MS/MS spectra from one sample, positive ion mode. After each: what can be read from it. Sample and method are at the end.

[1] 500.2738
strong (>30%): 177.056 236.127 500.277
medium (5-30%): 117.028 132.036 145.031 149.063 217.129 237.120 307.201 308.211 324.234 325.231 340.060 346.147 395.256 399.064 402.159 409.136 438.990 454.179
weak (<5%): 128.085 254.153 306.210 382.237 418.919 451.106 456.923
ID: C27H38N3O6+; most likely C27H37N3O6 as [M+H]+. No structure assigned. A better scan would help confirm this. Retention 2.8 min.
Structure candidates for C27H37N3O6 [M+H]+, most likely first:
  COc1cc(C=CC(=O)NCCCCNCCCNC(=O)CCc2ccc(O)c(OC)c2)ccc1O (in silico) 0.08
  COc1cc(C=CC(=O)N(CCCCN)CCCNC(=O)CCc2ccc(O)c(OC)c2)ccc1O (in silico) 0.04
  other 0.88
Peak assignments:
  117.028 C3H5N2O3+
  177.056 C10H9O3+
  236.127 C13H18NO3+
  254.153 C17H20NO+
  307.201 C17H27N2O3+
  308.211 C20H26N3+
  324.234 C22H30NO+
  500.277 C27H38N3O6+ (precursor)

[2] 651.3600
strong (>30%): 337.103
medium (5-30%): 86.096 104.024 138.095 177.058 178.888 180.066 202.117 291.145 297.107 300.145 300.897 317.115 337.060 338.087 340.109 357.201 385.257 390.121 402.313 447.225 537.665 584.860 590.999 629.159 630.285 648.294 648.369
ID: Tentative composition C32H53NNaO11+. What was isolated is the M+1 isotope of that ion. Retention 4.0 min.

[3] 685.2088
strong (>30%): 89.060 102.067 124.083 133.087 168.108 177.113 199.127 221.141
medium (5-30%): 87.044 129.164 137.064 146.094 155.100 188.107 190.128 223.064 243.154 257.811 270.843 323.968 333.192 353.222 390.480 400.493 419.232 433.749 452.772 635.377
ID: Low-mass fragments fit 129.164 C9H21+, 89.060 C4H9O2+, 87.044 C4H7O2+. Retention 4.3 min.

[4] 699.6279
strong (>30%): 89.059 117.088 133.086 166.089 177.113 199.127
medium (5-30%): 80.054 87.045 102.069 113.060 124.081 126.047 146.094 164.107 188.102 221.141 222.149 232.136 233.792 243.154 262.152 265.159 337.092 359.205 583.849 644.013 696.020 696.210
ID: Low-mass fragments fit 89.059 C4H9O2+, 87.045 C4H7O2+. Retention 4.3 min.

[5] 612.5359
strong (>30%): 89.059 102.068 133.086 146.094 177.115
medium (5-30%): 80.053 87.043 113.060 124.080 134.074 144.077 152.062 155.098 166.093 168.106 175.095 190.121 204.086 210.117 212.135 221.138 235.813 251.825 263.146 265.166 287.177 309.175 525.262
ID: Low-mass fragments fit 89.059 C4H9O2+, 87.043 C4H7O2+. Retention 4.3 min.

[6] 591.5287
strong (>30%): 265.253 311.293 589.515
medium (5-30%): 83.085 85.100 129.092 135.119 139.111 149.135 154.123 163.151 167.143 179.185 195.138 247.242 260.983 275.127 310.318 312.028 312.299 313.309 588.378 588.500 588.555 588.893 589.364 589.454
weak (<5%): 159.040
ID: Tentative composition C36H70NaO4+. What was isolated is the M+2 isotope of that ion. Retention 9.5 min.

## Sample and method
Source: Homo sapiens
Mass spectrometer: impact
Clinical group: healthy
Extract: ethanol-water (9:1)
Method: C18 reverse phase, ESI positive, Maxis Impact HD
Material: feces
Time: day 2
Data set: Malawi Legume Study
